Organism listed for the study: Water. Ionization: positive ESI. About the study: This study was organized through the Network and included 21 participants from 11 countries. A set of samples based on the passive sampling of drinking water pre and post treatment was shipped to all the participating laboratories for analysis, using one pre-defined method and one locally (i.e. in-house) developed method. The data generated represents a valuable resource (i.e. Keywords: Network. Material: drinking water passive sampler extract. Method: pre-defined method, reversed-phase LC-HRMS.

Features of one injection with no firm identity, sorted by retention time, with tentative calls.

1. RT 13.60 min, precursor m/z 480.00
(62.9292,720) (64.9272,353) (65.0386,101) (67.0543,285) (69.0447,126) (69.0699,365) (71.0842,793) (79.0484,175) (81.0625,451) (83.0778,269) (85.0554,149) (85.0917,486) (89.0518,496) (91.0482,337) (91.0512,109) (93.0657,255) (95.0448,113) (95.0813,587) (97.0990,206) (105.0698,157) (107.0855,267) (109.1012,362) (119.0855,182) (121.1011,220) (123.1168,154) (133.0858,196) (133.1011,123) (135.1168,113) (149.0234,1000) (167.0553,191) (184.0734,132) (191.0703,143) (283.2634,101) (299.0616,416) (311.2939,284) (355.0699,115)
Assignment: Small ions: 135.1168 C10H15+, 133.1011 C10H13+, 133.0858 C6H13O3+, 123.1168 C9H15+, 121.1011 C9H13+, 119.0855 C9H11+, 109.1012 C8H13+, 107.0855 C8H11+, 105.0698 C8H9+, 69.0699 C5H9+, 69.0447 C3H5N2+, 67.0543 C5H7+, 65.0386 C5H5+. Commonly read as 133.0858 (polyethylene glycol unit), though other structures fit. No formula scored well. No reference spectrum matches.

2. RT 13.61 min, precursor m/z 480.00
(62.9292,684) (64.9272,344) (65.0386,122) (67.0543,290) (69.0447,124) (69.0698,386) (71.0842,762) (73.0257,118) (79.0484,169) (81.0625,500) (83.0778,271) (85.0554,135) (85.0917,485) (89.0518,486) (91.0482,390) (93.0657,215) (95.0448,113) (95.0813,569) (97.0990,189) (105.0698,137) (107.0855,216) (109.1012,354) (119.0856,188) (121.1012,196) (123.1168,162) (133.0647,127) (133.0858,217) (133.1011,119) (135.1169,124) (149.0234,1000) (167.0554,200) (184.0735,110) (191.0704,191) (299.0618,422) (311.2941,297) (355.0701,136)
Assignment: Small ions: 135.1169 C10H15+, 133.1011 C10H13+, 133.0858 C6H13O3+, 123.1168 C9H15+, 121.1012 C9H13+, 119.0856 C9H11+, 109.1012 C8H13+, 107.0855 C8H11+, 105.0698 C8H9+, 69.0698 C5H9+, 69.0447 C3H5N2+, 67.0543 C5H7+, 65.0386 C5H5+. Commonly read as 133.0858 (polyethylene glycol unit), though other structures fit. No formula scored well. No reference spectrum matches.

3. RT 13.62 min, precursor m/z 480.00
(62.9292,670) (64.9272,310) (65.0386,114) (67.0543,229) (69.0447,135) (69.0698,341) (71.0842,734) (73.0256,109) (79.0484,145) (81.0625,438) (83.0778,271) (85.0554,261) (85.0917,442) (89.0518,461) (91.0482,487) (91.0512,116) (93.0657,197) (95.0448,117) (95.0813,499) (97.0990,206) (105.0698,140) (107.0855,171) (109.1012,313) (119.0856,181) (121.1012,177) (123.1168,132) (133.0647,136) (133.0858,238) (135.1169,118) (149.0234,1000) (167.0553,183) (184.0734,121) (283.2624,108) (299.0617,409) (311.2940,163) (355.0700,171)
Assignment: Small ions: 135.1169 C10H15+, 133.0858 C6H13O3+, 123.1168 C9H15+, 121.1012 C9H13+, 119.0856 C9H11+, 109.1012 C8H13+, 107.0855 C8H11+, 105.0698 C8H9+, 69.0698 C5H9+, 69.0447 C3H5N2+, 67.0543 C5H7+, 65.0386 C5H5+. Commonly read as 133.0858 (polyethylene glycol unit), though other structures fit. No formula scored well. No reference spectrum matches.

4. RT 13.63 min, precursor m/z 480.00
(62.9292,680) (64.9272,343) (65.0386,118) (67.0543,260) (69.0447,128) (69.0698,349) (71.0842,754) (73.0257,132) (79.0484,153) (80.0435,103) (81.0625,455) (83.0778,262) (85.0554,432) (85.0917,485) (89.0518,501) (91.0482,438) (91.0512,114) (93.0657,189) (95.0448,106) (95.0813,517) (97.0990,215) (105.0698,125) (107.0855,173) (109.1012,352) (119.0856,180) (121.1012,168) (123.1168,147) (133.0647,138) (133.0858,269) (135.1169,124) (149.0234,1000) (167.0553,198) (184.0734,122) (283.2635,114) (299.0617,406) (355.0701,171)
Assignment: Small ions: 135.1169 C10H15+, 133.0858 C6H13O3+, 123.1168 C9H15+, 121.1012 C9H13+, 119.0856 C9H11+, 109.1012 C8H13+, 107.0855 C8H11+, 105.0698 C8H9+, 69.0698 C5H9+, 69.0447 C3H5N2+, 67.0543 C5H7+, 65.0386 C5H5+. Commonly read as 133.0858 (polyethylene glycol unit), though other structures fit. No formula scored well. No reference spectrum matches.

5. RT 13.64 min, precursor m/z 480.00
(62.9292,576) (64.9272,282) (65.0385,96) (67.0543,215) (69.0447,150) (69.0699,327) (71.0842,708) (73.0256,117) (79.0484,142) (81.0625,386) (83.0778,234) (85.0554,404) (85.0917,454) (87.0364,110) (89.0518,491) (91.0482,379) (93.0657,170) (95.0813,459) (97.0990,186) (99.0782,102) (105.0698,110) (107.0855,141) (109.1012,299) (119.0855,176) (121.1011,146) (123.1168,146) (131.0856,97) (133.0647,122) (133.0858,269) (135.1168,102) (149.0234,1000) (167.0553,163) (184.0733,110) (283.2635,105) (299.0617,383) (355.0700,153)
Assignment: Small ions: 135.1168 C10H15+, 133.0858 C6H13O3+, 133.0647 C9H9O+, 131.0856 C10H11+, 123.1168 C9H15+, 121.1011 C9H13+, 119.0855 C9H11+, 109.1012 C8H13+, 107.0855 C8H11+, 105.0698 C8H9+, 69.0699 C5H9+, 69.0447 C3H5N2+, 67.0543 C5H7+, 65.0385 C5H5+. Commonly read as 133.0858 (polyethylene glycol unit), though other structures fit. No formula scored well. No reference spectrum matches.

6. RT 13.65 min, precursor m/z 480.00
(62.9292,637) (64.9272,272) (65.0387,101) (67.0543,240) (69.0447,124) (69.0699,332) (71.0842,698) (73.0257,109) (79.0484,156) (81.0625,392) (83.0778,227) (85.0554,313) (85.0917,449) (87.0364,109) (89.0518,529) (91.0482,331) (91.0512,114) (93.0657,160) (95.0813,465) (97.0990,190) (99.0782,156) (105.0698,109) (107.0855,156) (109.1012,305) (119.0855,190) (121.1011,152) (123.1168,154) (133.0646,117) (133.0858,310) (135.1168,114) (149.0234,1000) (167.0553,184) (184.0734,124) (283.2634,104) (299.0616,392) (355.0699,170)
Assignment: Small ions: 135.1168 C10H15+, 133.0858 C6H13O3+, 133.0646 C9H9O+, 123.1168 C9H15+, 121.1011 C9H13+, 119.0855 C9H11+, 109.1012 C8H13+, 107.0855 C8H11+, 105.0698 C8H9+, 69.0699 C5H9+, 69.0447 C3H5N2+, 67.0543 C5H7+, 65.0387 C5H5+. Commonly read as 133.0858 (polyethylene glycol unit), though other structures fit. No formula scored well. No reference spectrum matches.

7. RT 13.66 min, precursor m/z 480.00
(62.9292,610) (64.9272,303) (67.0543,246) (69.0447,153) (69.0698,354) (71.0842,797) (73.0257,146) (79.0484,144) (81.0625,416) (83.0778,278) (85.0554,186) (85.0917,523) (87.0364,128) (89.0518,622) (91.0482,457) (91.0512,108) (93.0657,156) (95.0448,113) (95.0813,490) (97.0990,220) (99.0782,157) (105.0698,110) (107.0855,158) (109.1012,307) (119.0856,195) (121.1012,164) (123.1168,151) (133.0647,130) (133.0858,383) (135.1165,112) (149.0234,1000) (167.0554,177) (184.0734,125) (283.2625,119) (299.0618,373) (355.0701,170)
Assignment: Small ions: 135.1165 C10H15+, 133.0858 C6H13O3+, 123.1168 C9H15+, 121.1012 C9H13+, 119.0856 C9H11+, 109.1012 C8H13+, 107.0855 C8H11+, 105.0698 C8H9+, 69.0698 C5H9+, 69.0447 C3H5N2+, 67.0543 C5H7+. Commonly read as 133.0858 (polyethylene glycol unit), though other structures fit. No formula scored well. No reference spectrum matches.

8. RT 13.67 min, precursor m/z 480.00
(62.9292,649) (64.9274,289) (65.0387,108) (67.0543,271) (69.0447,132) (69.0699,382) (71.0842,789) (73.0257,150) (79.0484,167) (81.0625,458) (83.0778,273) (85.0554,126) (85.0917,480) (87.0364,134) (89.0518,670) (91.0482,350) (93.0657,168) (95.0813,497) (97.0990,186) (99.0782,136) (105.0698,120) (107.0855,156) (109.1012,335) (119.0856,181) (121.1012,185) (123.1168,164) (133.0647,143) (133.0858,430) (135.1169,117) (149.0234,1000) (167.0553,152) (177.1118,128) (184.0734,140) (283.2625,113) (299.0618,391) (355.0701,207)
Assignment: Small ions: 135.1169 C10H15+, 133.0858 C6H13O3+, 123.1168 C9H15+, 121.1012 C9H13+, 119.0856 C9H11+, 109.1012 C8H13+, 107.0855 C8H11+, 105.0698 C8H9+, 69.0699 C5H9+, 69.0447 C3H5N2+, 67.0543 C5H7+, 65.0387 C5H5+. Commonly read as 133.0858 (polyethylene glycol unit), though other structures fit. No formula scored well. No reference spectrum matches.

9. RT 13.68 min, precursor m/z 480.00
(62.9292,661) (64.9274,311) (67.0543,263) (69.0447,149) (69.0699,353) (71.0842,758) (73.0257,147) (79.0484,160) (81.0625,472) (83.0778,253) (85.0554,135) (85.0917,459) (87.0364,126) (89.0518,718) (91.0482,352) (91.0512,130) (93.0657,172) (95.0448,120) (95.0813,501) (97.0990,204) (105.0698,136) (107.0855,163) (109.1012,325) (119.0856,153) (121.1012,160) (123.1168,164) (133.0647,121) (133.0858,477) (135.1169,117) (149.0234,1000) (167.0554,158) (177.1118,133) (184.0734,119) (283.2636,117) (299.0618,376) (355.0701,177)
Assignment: Small ions: 135.1169 C10H15+, 133.0858 C6H13O3+, 123.1168 C9H15+, 121.1012 C9H13+, 119.0856 C9H11+, 109.1012 C8H13+, 107.0855 C8H11+, 105.0698 C8H9+, 69.0699 C5H9+, 69.0447 C3H5N2+, 67.0543 C5H7+. Commonly read as 133.0858 (polyethylene glycol unit), though other structures fit. No formula scored well. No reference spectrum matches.

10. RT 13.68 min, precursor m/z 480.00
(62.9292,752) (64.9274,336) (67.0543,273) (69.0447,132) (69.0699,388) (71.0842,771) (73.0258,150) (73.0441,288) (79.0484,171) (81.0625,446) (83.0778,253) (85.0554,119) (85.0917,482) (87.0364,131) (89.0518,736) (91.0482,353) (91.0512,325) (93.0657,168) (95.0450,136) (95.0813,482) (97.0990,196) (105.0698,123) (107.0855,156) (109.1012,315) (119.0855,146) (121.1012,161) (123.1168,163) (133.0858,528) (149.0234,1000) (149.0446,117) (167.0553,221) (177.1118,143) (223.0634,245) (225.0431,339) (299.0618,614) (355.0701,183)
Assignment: Small ions: 149.0446 C5H9O5+, 133.0858 C6H13O3+, 123.1168 C9H15+, 121.1012 C9H13+, 119.0855 C9H11+, 109.1012 C8H13+, 107.0855 C8H11+, 105.0698 C8H9+, 69.0699 C5H9+, 69.0447 C3H5N2+, 67.0543 C5H7+. Commonly read as 133.0858 (polyethylene glycol unit), though other structures fit. No formula scored well. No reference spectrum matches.

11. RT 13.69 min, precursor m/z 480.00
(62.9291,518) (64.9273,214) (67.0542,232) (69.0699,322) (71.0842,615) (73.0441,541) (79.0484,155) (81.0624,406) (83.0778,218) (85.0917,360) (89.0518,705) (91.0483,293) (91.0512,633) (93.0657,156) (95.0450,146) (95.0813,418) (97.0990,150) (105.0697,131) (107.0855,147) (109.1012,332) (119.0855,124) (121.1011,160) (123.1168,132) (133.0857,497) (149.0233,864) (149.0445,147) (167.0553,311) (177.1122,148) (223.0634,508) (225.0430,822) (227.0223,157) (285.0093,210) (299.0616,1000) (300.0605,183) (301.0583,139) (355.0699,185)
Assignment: Small ions: 149.0445 C5H9O5+, 133.0857 C6H13O3+, 123.1168 C9H15+, 121.1011 C9H13+, 119.0855 C9H11+, 109.1012 C8H13+, 107.0855 C8H11+, 105.0697 C8H9+, 69.0699 C5H9+, 67.0542 C5H7+. Commonly read as 133.0857 (polyethylene glycol unit), though other structures fit. No formula scored well. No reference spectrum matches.

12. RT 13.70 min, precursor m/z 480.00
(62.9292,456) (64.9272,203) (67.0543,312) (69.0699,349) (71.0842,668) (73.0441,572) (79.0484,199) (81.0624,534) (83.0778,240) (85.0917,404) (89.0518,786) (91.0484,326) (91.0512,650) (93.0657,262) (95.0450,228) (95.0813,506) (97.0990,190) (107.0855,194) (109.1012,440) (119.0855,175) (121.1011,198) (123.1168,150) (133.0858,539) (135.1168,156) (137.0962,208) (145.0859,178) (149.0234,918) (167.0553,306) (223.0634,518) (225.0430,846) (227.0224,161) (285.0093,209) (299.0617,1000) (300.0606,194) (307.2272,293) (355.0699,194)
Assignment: Small ions: 145.0859 C7H13O3+, 137.0962 C9H13O+, 135.1168 C10H15+, 133.0858 C6H13O3+, 123.1168 C9H15+, 121.1011 C9H13+, 119.0855 C9H11+, 109.1012 C8H13+, 107.0855 C8H11+, 69.0699 C5H9+, 67.0543 C5H7+. Commonly read as 133.0858 (polyethylene glycol unit), though other structures fit. No formula scored well. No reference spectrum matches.

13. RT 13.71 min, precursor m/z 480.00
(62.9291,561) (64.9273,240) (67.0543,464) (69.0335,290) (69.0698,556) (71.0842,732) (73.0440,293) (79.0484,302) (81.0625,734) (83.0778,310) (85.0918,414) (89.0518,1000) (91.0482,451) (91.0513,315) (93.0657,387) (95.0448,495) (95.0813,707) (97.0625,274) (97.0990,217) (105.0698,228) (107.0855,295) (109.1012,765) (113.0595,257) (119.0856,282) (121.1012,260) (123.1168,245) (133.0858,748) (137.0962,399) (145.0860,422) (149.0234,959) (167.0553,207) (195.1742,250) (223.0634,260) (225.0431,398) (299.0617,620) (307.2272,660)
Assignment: Small ions: 145.0860 C7H13O3+, 137.0962 C9H13O+, 133.0858 C6H13O3+, 123.1168 C9H15+, 121.1012 C9H13+, 119.0856 C9H11+, 113.0595 C6H9O2+, 109.1012 C8H13+, 107.0855 C8H11+, 105.0698 C8H9+, 69.0698 C5H9+, 69.0335 C4H5O+, 67.0543 C5H7+. Commonly read as 133.0858 (polyethylene glycol unit), though other structures fit. No formula scored well. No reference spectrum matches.

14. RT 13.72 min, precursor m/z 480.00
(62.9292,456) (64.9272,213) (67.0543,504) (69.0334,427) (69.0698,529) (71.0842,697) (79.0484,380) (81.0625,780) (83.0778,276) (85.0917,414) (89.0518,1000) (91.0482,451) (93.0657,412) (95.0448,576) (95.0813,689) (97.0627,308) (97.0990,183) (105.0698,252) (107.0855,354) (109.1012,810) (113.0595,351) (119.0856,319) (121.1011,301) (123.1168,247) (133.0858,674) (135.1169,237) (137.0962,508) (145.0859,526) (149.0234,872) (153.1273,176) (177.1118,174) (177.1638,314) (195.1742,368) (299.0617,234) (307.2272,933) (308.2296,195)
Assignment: Small ions: 153.1273 C10H17O+, 145.0859 C7H13O3+, 137.0962 C9H13O+, 135.1169 C10H15+, 133.0858 C6H13O3+, 123.1168 C9H15+, 121.1011 C9H13+, 119.0856 C9H11+, 113.0595 C6H9O2+, 109.1012 C8H13+, 107.0855 C8H11+, 105.0698 C8H9+, 69.0698 C5H9+, 69.0334 C4H5O+, 67.0543 C5H7+. Commonly read as 133.0858 (polyethylene glycol unit), though other structures fit. No formula scored well. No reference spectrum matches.

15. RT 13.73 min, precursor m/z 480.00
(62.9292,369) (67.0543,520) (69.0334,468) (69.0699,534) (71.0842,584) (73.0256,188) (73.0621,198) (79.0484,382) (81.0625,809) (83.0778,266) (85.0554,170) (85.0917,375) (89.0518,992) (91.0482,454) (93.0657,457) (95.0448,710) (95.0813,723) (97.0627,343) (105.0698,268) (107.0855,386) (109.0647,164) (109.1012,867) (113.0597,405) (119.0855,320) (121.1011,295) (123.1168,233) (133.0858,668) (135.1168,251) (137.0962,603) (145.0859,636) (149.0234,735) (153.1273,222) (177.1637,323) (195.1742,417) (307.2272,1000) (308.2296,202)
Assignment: Small ions: 153.1273 C10H17O+, 145.0859 C7H13O3+, 137.0962 C9H13O+, 135.1168 C10H15+, 133.0858 C6H13O3+, 123.1168 C9H15+, 121.1011 C9H13+, 119.0855 C9H11+, 113.0597 C6H9O2+, 109.1012 C8H13+, 109.0647 C7H9O+, 107.0855 C8H11+, 105.0698 C8H9+, 69.0699 C5H9+, 69.0334 C4H5O+, 67.0543 C5H7+. Commonly read as 133.0858 (polyethylene glycol unit), though other structures fit. No formula scored well. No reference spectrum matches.

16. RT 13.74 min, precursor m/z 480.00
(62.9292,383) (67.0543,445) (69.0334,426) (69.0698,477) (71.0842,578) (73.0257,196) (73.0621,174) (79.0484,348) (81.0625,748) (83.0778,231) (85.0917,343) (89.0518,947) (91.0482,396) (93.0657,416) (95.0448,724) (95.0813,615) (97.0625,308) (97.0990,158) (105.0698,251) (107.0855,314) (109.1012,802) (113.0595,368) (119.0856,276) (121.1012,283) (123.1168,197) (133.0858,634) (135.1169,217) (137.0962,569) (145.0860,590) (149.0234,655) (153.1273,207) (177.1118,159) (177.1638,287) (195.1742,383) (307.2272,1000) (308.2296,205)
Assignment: Small ions: 153.1273 C10H17O+, 145.0860 C7H13O3+, 137.0962 C9H13O+, 135.1169 C10H15+, 133.0858 C6H13O3+, 123.1168 C9H15+, 121.1012 C9H13+, 119.0856 C9H11+, 113.0595 C6H9O2+, 109.1012 C8H13+, 107.0855 C8H11+, 105.0698 C8H9+, 69.0698 C5H9+, 69.0334 C4H5O+, 67.0543 C5H7+. Commonly read as 133.0858 (polyethylene glycol unit), though other structures fit. No formula scored well. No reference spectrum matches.
